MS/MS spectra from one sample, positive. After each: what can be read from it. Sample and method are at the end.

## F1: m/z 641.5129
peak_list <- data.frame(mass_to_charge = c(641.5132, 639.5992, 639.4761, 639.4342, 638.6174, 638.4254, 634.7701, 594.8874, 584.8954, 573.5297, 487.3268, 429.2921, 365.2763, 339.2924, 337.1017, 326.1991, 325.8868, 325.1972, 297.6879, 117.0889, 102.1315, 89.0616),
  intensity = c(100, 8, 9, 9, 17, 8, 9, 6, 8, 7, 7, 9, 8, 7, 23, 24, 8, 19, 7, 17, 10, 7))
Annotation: Ion formula probably C41H69O5+. A better scan would help confirm this. Observed at 10.7 min.

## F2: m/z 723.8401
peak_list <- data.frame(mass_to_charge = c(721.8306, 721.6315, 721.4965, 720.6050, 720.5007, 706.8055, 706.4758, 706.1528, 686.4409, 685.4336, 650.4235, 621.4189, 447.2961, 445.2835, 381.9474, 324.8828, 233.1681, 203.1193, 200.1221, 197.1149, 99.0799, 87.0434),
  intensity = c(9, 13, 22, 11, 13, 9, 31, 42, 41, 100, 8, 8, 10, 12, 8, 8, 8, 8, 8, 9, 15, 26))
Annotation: By mass alone: 99.0799 C6H11O+, 87.0434 C4H7O2+. Observed at 10.7 min.

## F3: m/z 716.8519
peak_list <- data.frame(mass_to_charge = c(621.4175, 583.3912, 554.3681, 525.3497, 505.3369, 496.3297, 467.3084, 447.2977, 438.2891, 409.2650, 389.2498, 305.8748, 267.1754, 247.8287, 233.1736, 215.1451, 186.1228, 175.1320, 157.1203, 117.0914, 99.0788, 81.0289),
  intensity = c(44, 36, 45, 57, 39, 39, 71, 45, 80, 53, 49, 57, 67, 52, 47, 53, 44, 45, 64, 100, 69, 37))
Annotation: Unknown. Observed at 10.9 min.

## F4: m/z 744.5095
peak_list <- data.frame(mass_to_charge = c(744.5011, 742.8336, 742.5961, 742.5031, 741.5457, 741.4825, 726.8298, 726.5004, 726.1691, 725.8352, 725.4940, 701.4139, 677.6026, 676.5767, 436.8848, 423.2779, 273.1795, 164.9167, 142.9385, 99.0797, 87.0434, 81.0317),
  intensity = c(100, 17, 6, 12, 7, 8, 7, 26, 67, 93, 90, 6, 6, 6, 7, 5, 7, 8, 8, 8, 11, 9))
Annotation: By mass alone: 99.0797 C6H11O+, 87.0434 C4H7O2+. Observed at 10.9 min.

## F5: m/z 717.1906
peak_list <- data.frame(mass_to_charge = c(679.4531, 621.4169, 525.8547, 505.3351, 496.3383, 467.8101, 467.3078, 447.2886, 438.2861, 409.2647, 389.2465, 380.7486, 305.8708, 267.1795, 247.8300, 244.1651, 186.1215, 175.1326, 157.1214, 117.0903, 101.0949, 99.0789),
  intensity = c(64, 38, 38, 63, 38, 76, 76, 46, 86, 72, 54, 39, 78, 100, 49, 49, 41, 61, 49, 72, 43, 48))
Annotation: By mass alone: 157.1214 C9H17O2+, 117.0903 C6H13O2+. Observed at 10.9 min.

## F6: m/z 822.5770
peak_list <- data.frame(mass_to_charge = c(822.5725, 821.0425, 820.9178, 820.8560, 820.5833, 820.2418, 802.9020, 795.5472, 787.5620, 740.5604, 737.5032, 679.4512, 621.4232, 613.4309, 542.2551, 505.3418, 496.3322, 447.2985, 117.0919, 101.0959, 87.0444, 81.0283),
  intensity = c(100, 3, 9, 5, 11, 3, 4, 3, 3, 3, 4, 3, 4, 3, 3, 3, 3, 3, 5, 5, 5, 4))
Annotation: By mass alone: 101.0959 C6H13O+, 87.0444 C4H7O2+. Observed at 11.0 min.

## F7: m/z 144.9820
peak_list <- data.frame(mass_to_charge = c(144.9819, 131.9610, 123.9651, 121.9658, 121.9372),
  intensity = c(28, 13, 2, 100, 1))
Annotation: Reads as inorganic or metal-containing ion. (p = 0.80). Observed at 11.0 min.

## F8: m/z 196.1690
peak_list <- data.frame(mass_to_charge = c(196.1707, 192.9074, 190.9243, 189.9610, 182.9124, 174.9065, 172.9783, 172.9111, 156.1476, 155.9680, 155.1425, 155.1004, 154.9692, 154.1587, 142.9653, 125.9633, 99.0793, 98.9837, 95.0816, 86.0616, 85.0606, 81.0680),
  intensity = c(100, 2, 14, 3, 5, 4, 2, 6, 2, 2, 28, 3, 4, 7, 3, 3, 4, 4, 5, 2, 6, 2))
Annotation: Mass differences fit C2H2O to 154.1587. By mass alone: 155.1425 C10H19O+, 154.1587 C10H20N+. Observed at 11.1 min.

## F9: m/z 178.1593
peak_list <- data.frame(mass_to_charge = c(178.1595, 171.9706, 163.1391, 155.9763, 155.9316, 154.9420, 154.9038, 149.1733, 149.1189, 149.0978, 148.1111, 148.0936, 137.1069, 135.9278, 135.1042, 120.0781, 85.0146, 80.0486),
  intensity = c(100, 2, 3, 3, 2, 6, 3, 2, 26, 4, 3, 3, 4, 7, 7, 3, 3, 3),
  ann = c("C12H20N+ precursor", NA, NA, NA, NA, NA, NA, NA, "C10H15N+•", NA, "C10H14N+ loss of C2H6", NA, NA, NA, "C9H13N+•", NA, NA, "C5H6N+ loss of C7H14"))
Annotation: Ion C12H20N+, likely [M+H]+ of C12H19N; structure open. (p = 0.79). Observed at 11.1 min.

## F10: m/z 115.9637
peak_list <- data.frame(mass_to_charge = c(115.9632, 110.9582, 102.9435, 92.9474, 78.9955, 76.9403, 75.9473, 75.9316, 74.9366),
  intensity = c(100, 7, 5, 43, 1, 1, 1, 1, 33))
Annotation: Reads as inorganic or metal-containing ion. (p = 0.80). Observed at 11.1 min.

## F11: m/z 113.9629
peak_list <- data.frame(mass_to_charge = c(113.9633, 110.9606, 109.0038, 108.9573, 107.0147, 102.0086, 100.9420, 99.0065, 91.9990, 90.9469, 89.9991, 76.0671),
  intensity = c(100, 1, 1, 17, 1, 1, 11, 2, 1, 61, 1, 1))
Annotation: Reads as inorganic or metal-containing ion. (p = 0.80). Observed at 11.1 min.

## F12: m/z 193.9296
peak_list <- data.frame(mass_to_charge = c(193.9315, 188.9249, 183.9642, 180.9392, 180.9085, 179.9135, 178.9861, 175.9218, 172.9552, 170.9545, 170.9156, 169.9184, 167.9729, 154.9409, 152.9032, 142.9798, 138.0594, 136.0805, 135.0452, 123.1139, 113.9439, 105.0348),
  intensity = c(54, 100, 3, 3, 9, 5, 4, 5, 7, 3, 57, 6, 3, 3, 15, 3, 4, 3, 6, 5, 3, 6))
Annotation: Reads as inorganic or metal-containing ion. (p = 0.80). Observed at 11.2 min.

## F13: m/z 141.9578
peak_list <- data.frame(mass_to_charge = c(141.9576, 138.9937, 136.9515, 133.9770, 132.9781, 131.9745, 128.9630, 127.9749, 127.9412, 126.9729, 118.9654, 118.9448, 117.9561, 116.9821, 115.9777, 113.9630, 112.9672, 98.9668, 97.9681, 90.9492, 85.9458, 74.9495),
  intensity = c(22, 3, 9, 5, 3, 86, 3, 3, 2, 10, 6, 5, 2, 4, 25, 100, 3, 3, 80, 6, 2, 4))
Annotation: Reads as inorganic or metal-containing ion. (p = 0.80). Observed at 11.2 min.

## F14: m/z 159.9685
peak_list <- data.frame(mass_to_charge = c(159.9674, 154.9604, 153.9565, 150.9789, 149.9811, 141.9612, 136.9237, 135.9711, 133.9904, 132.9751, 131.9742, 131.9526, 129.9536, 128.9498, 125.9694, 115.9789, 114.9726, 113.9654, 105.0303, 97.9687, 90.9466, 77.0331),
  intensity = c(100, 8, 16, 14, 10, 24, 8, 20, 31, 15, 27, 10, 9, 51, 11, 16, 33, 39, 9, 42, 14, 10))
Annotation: Reads as inorganic or metal-containing ion. (p = 0.80). Observed at 11.3 min.

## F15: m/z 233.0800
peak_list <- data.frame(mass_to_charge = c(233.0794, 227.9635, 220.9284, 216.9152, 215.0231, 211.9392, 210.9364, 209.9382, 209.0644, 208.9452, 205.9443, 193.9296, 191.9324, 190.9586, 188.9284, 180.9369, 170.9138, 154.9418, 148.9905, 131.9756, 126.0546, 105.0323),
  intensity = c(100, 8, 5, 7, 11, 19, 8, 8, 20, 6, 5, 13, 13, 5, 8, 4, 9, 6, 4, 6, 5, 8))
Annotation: Ion formula probably C13H13O4+. A better scan would help confirm this. Observed at 11.3 min.

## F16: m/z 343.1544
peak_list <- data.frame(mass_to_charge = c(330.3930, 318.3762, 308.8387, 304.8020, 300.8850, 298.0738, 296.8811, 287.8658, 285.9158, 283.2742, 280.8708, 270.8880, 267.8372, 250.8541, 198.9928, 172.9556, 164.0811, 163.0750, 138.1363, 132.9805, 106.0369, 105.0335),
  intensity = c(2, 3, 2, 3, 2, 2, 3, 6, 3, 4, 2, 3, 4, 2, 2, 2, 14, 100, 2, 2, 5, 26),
  ann = c(NA, NA, NA, NA, NA, NA, NA, NA, NA, NA, NA, NA, NA, NA, NA, NA, NA, "C10H11O2+", NA, NA, NA, "C7H5O+"))
Annotation: [M+H]+ of C20H22O5; probably Di(propylene glycol) dibenzoate, CC(COCC(C)OC(=O)c1ccccc1)OC(=O)c1ccccc1 or a near isomer. A better scan would help confirm this. (p = 0.70). Observed at 11.3 min.
Candidates for C20H22O5 [M+H]+, with the chance of each: 0.47 Di(propylene glycol) dibenzoate, CC(COCC(C)OC(=O)c1ccccc1)OC(=O)c1ccccc1; 0.07 2-(2-benzoyloxypropoxy)propyl benzoate, CC(COC(=O)c1ccccc1)OCC(C)OC(=O)c1ccccc1; 0.05 3-(3-benzoyloxypropoxy)propyl benzoate, O=C(OCCCOCCCOC(=O)c1ccccc1)c1ccccc1; 0.41 none of these

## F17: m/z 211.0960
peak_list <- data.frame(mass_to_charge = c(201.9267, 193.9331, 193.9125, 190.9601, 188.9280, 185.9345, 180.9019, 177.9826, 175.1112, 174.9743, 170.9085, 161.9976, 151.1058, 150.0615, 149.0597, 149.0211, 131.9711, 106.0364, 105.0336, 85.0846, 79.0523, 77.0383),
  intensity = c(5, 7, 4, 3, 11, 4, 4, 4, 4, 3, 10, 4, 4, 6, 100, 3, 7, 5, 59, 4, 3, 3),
  ann = c(NA, NA, NA, NA, NA, NA, NA, NA, NA, NA, NA, NA, NA, NA, "C9H9O2+ (piece *CCOC(=O)c1ccccc1)", NA, NA, NA, "C7H5O+ benzoyl", NA, NA, NA))
Annotation: [M+H]+ of C11H14O4, probably 2-(2-Hydroxyethoxy)ethyl benzoate, O=C(OCCOCCO)c1ccccc1. A better scan would help confirm this. (p = 0.72). Observed at 11.3 min.
Candidates for C11H14O4 [M+H]+, with the chance of each: 0.72 2-(2-Hydroxyethoxy)ethyl benzoate, O=C(OCCOCCO)c1ccccc1; 0.28 none of these

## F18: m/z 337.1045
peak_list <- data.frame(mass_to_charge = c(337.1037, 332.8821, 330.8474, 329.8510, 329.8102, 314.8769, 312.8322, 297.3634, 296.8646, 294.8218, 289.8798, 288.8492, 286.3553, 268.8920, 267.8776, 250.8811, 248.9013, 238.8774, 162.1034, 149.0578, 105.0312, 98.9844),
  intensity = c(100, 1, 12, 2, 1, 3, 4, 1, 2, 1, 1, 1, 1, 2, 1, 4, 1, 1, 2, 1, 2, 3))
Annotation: Ion formula probably C18H18NaO5+. This ion alone may not settle the call. Observed at 11.4 min.

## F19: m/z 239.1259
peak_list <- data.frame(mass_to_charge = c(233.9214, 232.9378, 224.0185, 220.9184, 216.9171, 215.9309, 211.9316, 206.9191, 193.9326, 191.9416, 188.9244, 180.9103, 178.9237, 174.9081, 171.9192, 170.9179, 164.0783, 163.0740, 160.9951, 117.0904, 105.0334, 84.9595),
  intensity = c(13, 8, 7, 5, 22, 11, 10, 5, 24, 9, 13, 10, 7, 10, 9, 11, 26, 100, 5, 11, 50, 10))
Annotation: Ion formula probably C11H20NaO4+. A better scan would help confirm this. Observed at 11.4 min.

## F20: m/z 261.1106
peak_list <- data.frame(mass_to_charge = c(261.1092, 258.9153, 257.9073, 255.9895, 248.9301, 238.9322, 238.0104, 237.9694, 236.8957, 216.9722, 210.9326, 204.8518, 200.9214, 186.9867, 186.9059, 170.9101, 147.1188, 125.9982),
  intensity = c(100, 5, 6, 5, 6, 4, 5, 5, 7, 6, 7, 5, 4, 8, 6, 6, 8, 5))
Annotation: Ion formula probably C13H18NaO4+. This ion alone may not settle the call. Observed at 11.4 min.

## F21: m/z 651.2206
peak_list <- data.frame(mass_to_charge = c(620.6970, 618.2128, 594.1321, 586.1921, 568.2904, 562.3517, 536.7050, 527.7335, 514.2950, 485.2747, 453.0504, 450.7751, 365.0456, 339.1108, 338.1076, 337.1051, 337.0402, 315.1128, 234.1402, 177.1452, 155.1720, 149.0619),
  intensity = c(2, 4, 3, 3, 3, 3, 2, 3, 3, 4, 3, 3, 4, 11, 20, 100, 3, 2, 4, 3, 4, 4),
  ann = c(NA, NA, NA, NA, NA, NA, NA, NA, NA, NA, NA, NA, NA, NA, NA, "C20H17O5+", NA, NA, NA, NA, NA, NA))
Annotation: Composition C36H36NaO10+; not identified further. A better scan would help confirm this. (p = 0.96). Observed at 11.5 min.

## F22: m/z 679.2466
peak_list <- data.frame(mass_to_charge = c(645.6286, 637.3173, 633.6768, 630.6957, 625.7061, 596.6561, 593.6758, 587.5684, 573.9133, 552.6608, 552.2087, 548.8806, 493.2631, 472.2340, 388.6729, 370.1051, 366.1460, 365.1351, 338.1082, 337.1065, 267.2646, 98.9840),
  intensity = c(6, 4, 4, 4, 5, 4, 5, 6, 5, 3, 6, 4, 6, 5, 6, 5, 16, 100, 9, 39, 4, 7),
  ann = c(NA, NA, NA, NA, NA, NA, NA, NA, NA, NA, NA, NA, NA, "C27H30N5O3+", NA, NA, NA, NA, NA, NA, NA, NA))
Annotation: Ion C35H35N8O5S+, likely [M+H]+ of C35H34N8O5S; structure open. A better scan would help confirm this. (p = 0.74). Observed at 11.5 min.
Candidates for C35H34N8O5S [M+H]+, with the chance of each: 0.15 [C-]#[N+]C(=Cc1cc2c(s1)-c1ccc(N(C)CCOC(=O)NCc3ccc(COc4nc(N)nc5nc[nH]c45)cc3)cc1C2(C)C)C(=O)OC; 0.08 COC(=O)C(C#N)=Cc1cc2c(s1)-c1ccc(N(C)CCOC(=O)NCc3ccc(COc4nc(N)nc5nc[nH]c45)cc3)cc1C2(C)C; 0.77 none of these

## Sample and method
Sample origin: Homo sapiens
MS platform: maXis
Material: feces
Dataset: Danone fermentation study
